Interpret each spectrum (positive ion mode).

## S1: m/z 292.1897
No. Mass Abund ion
1 194.1172 100 C11H16NO2+
2 138.0900 22 C8H12NO+
3 178.1223 15 C11H16NO+
4 110.0585 11 C6H8NO+
5 202.1204 7
6 195.1259 6
7 145.0994 5 C11H13+
8 201.1150 4
9 248.1693 4
10 174.0951 4
11 139.0932 4
12 159.1153 4
Call: Best ion formula, uncertain: C17H26NO3+. Retention time: 6.1 min.

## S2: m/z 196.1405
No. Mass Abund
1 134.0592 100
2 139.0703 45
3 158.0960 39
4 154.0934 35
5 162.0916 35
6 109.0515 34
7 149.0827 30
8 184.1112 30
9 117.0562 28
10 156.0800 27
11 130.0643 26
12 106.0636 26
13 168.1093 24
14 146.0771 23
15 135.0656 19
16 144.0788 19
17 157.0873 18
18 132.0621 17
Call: Neutral losses: C2H4 to 168.1093, C3H6 to 154.0934. No formula scored well. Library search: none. Retention time: 6.2 min.

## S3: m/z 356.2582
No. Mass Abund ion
1 218.1532 100 C14H20NO+
2 139.1107 32 C9H15O+
3 356.2590 21 C23H34NO2+ precursor
4 202.1209 17
5 219.1580 13
6 217.1467 10
7 189.1144 7
8 168.1067 6
9 190.1218 6 C12H16NO+
10 354.2407 5
11 298.1788 4 C19H24NO2+
12 196.1383 4
13 123.1130 4
14 109.0997 4
15 188.1040 4
16 216.1360 3
17 176.1058 3
18 312.1938 3
Call: Best ion formula, uncertain: C23H34NO2+. This ion alone may not settle the call. Retention time: 6.2 min.

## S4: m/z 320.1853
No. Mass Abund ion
1 241.1087 100
2 287.1526 67
3 202.1226 65
4 215.1278 62 C11H19O4+
5 294.1863 40
6 213.0778 22
7 242.1101 19
8 302.1775 18
9 306.1876 17
10 292.1686 15
11 228.1346 13
12 278.1522 12
13 288.1495 12
14 256.1317 12 C16H18NO2+
15 238.1208 11 C16H16NO+
16 216.1326 11
17 121.1016 10 C9H13+
18 226.0855 9
Call: Best ion formula, uncertain: C18H26NO4+. Retention time: 6.2 min.

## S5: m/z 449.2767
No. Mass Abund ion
1 403.2373 100 C26H31N2O2+
2 218.1525 57 C14H20NO+
3 389.2203 31 C25H29N2O2+
4 404.2396 31
5 431.2690 28 C28H35N2O2+
6 429.2530 28
7 431.2342 25
8 387.2047 12 C25H27N2O2+
9 447.2683 11
10 388.2156 11
11 432.2395 10
12 202.1207 8
13 214.1223 8 C14H16NO+
14 219.1569 7
15 430.2589 7
16 390.2226 7
17 401.2263 7
18 216.1361 6 C14H18NO+
Call: Best ion formula, uncertain: C28H37N2O3+. A better scan would help confirm this. Retention time: 6.2 min.

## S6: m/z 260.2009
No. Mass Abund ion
1 204.1373 100 C13H18NO+
2 202.1223 32
3 174.0912 21 C11H12NO+
4 176.1065 21 C11H14NO+
5 148.0752 20 C9H10NO+
6 175.0962 20
7 147.0678 14
8 205.1421 11
9 160.0747 8 C10H10NO+
10 203.1276 7
11 260.2010 6 C17H26NO+ precursor
12 133.0517 6
13 134.0582 5 C8H8NO+
14 188.1039 5
15 147.1027 5
16 162.0906 5 C10H12NO+
17 146.0581 4 C9H8NO+
18 149.0789 4
Call: Ion C17H26NO+, likely [M+H]+ of C17H25NO; structure open. Retention time: 6.2 min.

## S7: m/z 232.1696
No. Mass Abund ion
1 188.1064 100 C12H14NO+
2 232.1696 95 C15H22NO+ precursor
3 202.1228 52
4 174.0906 46 C11H12NO+
5 216.1368 39 C14H18NO+
6 162.0904 35 C10H12NO+
7 148.0757 31 C9H10NO+
8 204.1368 30 C13H18NO+
9 160.0748 30 C10H10NO+
10 161.0823 28
11 176.1064 26 C11H14NO+
12 147.0660 21
13 190.1212 20 C12H16NO+
14 189.1115 19
15 203.1281 19
16 175.0963 16
17 133.0506 13
18 217.1441 10
Call: Ion C15H22NO+, likely [M+H]+ of C15H21NO; structure open. Retention time: 6.4 min.

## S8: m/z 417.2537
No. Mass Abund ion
1 417.2534 100 C27H33N2O2+ precursor
2 216.1360 28 C14H18NO+
3 361.1882 16 C23H25N2O2+
4 373.1912 14 C24H25N2O2+
5 188.1047 13 C12H14NO+
6 119.0848 13 C9H11+
7 186.0790 13
8 202.1213 11
9 218.1525 11 C14H20NO+
10 215.1180 11 C13H15N2O+
11 333.1610 9 C21H21N2O2+
12 375.2064 9 C24H27N2O2+
13 389.2219 6 C25H29N2O2+
14 332.1522 6
15 401.2165 6
16 201.1149 5
17 362.1941 5
18 388.2126 5
Call: Best ion formula, uncertain: C27H33N2O2+. Retention time: 6.4 min.

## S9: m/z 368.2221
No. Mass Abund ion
1 368.2218 100 C23H30NO3+ precursor
2 202.1225 20
3 231.1376 15 C15H19O2+
4 326.2132 12
5 350.2111 10 C23H28NO2+
6 108.0437 9 C6H6NO+
7 136.0751 8 C8H10NO+
8 189.1259 8 C13H17O+
9 174.0920 7 C11H12NO+
10 309.1679 7
11 218.1520 7 C14H20NO+
12 109.1003 6 C8H13+
13 217.1451 6
14 366.2231 6
15 324.1513 6
16 320.1951 6
17 190.1203 5 C12H16NO+
18 188.1107 5
Call: Best ion formula, uncertain: C23H30NO3+. Retention time: 6.5 min.

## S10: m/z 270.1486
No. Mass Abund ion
1 226.1222 100 C15H16NO+
2 198.0905 84 C13H12NO+
3 227.1268 57
4 255.1258 57
5 214.1222 40 C14H16NO+
6 182.0971 40 C13H12N+
7 242.1526 38 C16H20NO+
8 270.1493 29 C17H20NO2+ precursor
9 199.0987 27
10 210.0907 23 C14H12NO+
11 226.0891 22
12 228.1333 13
13 201.1147 12
14 257.1069 11
15 242.1152 10 C15H16NO2+
16 213.1094 9
17 256.1302 8
18 243.1592 8
Call: Ion C17H20NO2+, likely [M+H]+ of C17H19NO2; structure open. Retention time: 6.5 min.
Ranked candidates for C17H19NO2 [M+H]+: 0.08 Cc1c(C)c2cc3c4c(c2oc1=O)CCCN4CCC3; 0.04 CCc1cc(=O)oc2c3c4c(cc12)CCCN4CCC3; 0.88 something else

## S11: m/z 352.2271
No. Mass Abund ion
1 352.2272 100 C23H30NO2+ precursor
2 337.2039 75
3 322.1802 70 C21H24NO2+
4 296.1642 30 C19H22NO2+
5 294.1844 15 C20H24NO+
6 338.2061 15
7 323.1821 12
8 324.2313 7 C22H30NO+
9 297.1689 6
10 294.1530 4
11 295.1866 4
12 309.1748 4
13 339.2094 3
14 325.2377 3
Call: Ion C23H30NO2+, likely [M+H]+ of C23H29NO2; structure open. Retention time: 6.6 min.

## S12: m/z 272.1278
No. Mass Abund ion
1 201.1144 100
2 257.1044 77
3 173.0836 21
4 216.1023 18 C13H14NO2+
5 202.1194 17
6 258.1082 11
7 174.0896 6
8 272.1273 6 C16H18NO3+ precursor
9 188.1065 5 C12H14NO+
10 172.0768 5
11 186.0890 4 C12H12NO+
12 216.1366 4
13 229.0743 4
14 187.0971 3
15 200.1053 3
Call: Ion C16H18NO3+, likely [M+H]+ of C16H17NO3; structure open. Retention time: 6.6 min.

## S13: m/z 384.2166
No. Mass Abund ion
1 204.1378 100 C13H18NO+
2 232.1329 31 C14H18NO2+
3 218.1163 12 C13H16NO2+
4 205.1408 10
5 178.1206 8 C11H16NO+
6 176.1087 8
7 233.1359 7
8 216.1391 6 C14H18NO+
9 190.1223 4 C12H16NO+
10 189.1147 4
11 384.2191 4 C23H30NO4+ precursor
12 218.1512 3
13 188.1070 3
14 162.0948 3
Call: Best ion formula, uncertain: C23H30NO4+. Retention time: 6.6 min.

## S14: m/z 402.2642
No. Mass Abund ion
1 258.1485 100 C16H20NO2+
2 202.1235 52
3 109.1002 36 C8H13+
4 349.1882 27
5 215.1297 26
6 285.1678 24
7 242.1148 20 C15H16NO2+
8 259.1537 19
9 384.2535 19 C24H34NO3+
10 332.1614 12
11 243.1225 9
12 203.1235 8
13 341.2276 7
14 174.0901 6 C11H12NO+
15 216.1364 6 C14H18NO+
16 214.0858 6 C13H12NO2+
17 188.0985 5
18 347.1736 5
Call: Best ion formula, uncertain: C24H36NO4+. Retention time: 6.8 min.

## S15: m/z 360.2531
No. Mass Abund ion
1 109.1010 100 C8H13+
2 202.1227 82
3 360.2540 76 C22H34NO3+ precursor
4 217.1443 35
5 342.2376 33
6 188.1054 30 C12H14NO+
7 324.2332 21 C22H30NO+
8 164.1066 15 C10H14NO+
9 347.1778 15
10 127.1133 12
11 230.1578 11
12 206.1549 11 C13H20NO+
13 216.1381 10 C14H18NO+
14 110.1010 10
15 254.1536 9
16 325.2332 8
17 256.1625 8
18 174.0851 8
Call: Best ion formula, uncertain: C22H34NO3+. Retention time: 6.8 min.

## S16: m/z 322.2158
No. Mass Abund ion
1 279.1601 100
2 322.2172 75 C22H28NO+ precursor
3 170.1087 63
4 250.1202 47 C17H16NO+
5 280.1659 45
6 185.1312 35 C14H17+
7 251.1266 31
8 162.0902 29 C10H12NO+
9 252.1339 18
10 157.0982 16
11 171.1084 13
12 202.1222 12
13 186.1359 11
14 134.0570 11
15 292.1715 10
16 294.1836 9 C20H24NO+
17 155.0839 9 C12H11+
18 108.0444 7 C6H6NO+
Call: Best ion formula, uncertain: C22H28NO+. Retention time: 6.8 min.
Ranked candidates for C22H27NO [M+H]+: 0.05 2-(3-tert-butylphenyl)-7-methoxy-4-propan-2-yl-1H-indole, COc1ccc(C(C)C)c2cc(-c3cccc(C(C)(C)C)c3)[nH]c12; 0.05 CC=CC=Nc1cc(-c2cccc(CC(C)C)c2OC)ccc1C; 0.04 2-(4-methoxy-3,5-dipropylphenyl)-3-methyl-1H-indole, CCCc1cc(-c2[nH]c3ccccc3c2C)cc(CCC)c1OC; 0.86 something else

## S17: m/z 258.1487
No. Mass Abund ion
1 108.0436 100 C6H6NO+
2 137.0831 94
3 258.1482 77 C16H20NO2+ precursor
4 109.0505 56
5 230.1170 22 C14H16NO2+
6 174.0908 22 C11H12NO+
7 202.1222 19
8 136.0739 8 C8H10NO+
9 138.0848 7
10 184.0746 6 C12H10NO+
11 188.1061 6 C12H14NO+
12 202.0857 6 C12H12NO2+
13 201.0762 4
14 229.1071 4
15 110.0532 3
16 148.0753 3
17 185.0816 3
18 228.1371 3
Call: Tentatively 4-ethoxy-N-(4-ethoxyphenyl)aniline, CCOc1ccc(Nc2ccc(OCC)cc2)cc1 (C16H19NO2, [M+H]+). Likely class: Phenol ethers. Retention time: 6.8 min.
Ranked candidates for C16H19NO2 [M+H]+: 0.65 4-ethoxy-N-(4-ethoxyphenyl)aniline, CCOc1ccc(Nc2ccc(OCC)cc2)cc1; 0.19 3-ethoxy-N-(4-ethoxyphenyl)aniline, CCOc1ccc(Nc2cccc(OCC)c2)cc1; 0.16 something else

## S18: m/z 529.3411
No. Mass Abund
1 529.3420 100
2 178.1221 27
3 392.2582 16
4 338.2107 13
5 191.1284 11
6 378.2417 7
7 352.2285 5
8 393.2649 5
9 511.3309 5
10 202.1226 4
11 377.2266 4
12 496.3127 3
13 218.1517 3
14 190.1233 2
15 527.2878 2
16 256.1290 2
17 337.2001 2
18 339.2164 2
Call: Neutral losses: H2O to 511.3309. No formula scored well. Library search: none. Retention time: 6.9 min.

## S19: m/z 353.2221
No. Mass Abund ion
1 201.1148 100
2 216.1377 68 C14H18NO+
3 202.1204 21
4 188.1073 15 C12H14NO+
5 173.0824 9
6 217.1392 7
7 353.2249 7 C22H29N2O2+ precursor
8 297.1621 7
9 172.0750 7 C11H10NO+
10 186.0912 6 C12H12NO+
11 150.0927 4
12 202.0948 4
13 310.1735 4
14 268.1206 4
15 218.1508 3
16 281.1319 3
17 164.1064 3
18 189.1101 3
Call: Best ion formula, uncertain: C22H29N2O2+. Retention time: 6.9 min.

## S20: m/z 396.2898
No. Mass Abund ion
1 218.1534 100 C14H20NO+
2 121.1006 34 C9H13+
3 219.1565 15
4 123.0797 14 C8H11O+
5 396.2900 13 C26H38NO2+ precursor
6 179.1424 8 C12H19O+
7 135.1166 7 C10H15+
8 161.1310 4
9 122.1036 3
Call: Ion C26H38NO2+, likely [M+H]+ of C26H37NO2; structure open. Retention time: 6.9 min.

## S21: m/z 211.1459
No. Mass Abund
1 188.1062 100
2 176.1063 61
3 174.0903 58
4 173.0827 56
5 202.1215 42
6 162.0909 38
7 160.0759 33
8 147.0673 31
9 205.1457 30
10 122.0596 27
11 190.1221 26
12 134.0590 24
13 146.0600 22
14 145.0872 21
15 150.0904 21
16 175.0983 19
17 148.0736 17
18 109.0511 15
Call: No formula scored well. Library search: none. Retention time: 6.9 min.

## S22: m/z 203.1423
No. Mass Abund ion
1 170.1083 100
2 174.0905 53
3 155.0843 50 C12H11+
4 203.1423 41 C14H19O+ precursor
5 185.1316 39 C14H17+
6 156.0915 22
7 157.1004 21 C12H13+
8 142.0746 14
9 145.0646 13 C10H9O+
10 160.0844 12
11 171.1113 12
12 145.0886 11
13 119.0868 11
14 175.0919 8
15 161.0956 7 C11H13O+
16 169.1021 7
17 143.0839 7 C11H11+
18 159.0795 6 C11H11O+
Call: Ion C14H19O+, likely [M+H]+ of C14H18O; structure open. Retention time: 7.0 min.

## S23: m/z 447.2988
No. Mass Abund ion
1 230.1525 100 C15H20NO+
2 178.1221 60 C11H16NO+
3 202.1218 52
4 389.2211 47 C25H29N2O2+
5 445.2835 47
6 431.2690 40 C28H35N2O2+
7 429.2518 29
8 403.2000 28
9 401.2215 27
10 308.2001 23 C21H26NO+
11 215.1299 20
12 216.1385 19 C14H18NO+
13 387.2018 18
14 228.1381 18 C15H18NO+
15 430.2611 17
16 293.1781 16
17 391.2261 15
18 231.1583 14
Call: Ion C29H39N2O2+, likely [M+H]+ of C29H38N2O2; structure open. Retention time: 7.0 min.

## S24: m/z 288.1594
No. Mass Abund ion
1 286.1798 100
2 218.1174 56 C13H16NO2+
3 246.1484 46 C15H20NO2+
4 216.1012 38 C13H14NO2+
5 217.1073 23
6 188.1064 22 C12H14NO+
7 190.0855 20 C11H12NO2+
8 230.1166 18 C14H16NO2+
9 201.0550 16 C12H9O3+
10 150.0908 14 C9H12NO+
11 216.1378 12 C14H18NO+
12 229.1201 10 C15H17O2+
13 204.1057 7
14 219.1195 7
15 203.0950 6
16 189.1260 6 C13H17O+
17 231.1207 5
18 234.1470 5 C14H20NO2+
Call: Ion C17H22NO3+, likely [M+H]+ of C17H21NO3; structure open. Retention time: 7.1 min.

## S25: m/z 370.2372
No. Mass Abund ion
1 149.0950 100 C10H13O+
2 191.1429 67 C13H19O+
3 233.1528 45 C15H21O2+
4 231.1380 19 C15H19O2+
5 187.1473 14 C14H19+
6 150.0985 10
7 189.1266 10 C13H17O+
8 192.1469 10
9 234.1538 9
10 215.1444 8
11 135.0788 7 C9H11O+
12 173.1316 6 C13H17+
13 163.1117 6 C11H15O+
14 138.0904 5 C8H12NO+
15 232.1437 4
16 136.0781 4
17 121.1023 4
18 162.0902 4
Call: Best ion formula, uncertain: C23H32NO3+. Retention time: 7.1 min.

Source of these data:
Source given for the study: food metagenome
Instrument: maXis
Study design: A reference collection of about 3500 food and beverage samples from the Global FoodOmics Project, analysed by untargeted LC-MS/MS to support a food-specific spectral search tool. The runs are not arranged as a controlled experiment with comparison groups.
Run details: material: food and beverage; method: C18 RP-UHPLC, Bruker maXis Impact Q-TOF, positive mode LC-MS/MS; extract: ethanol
Project: Global Foodomics dataset 3500
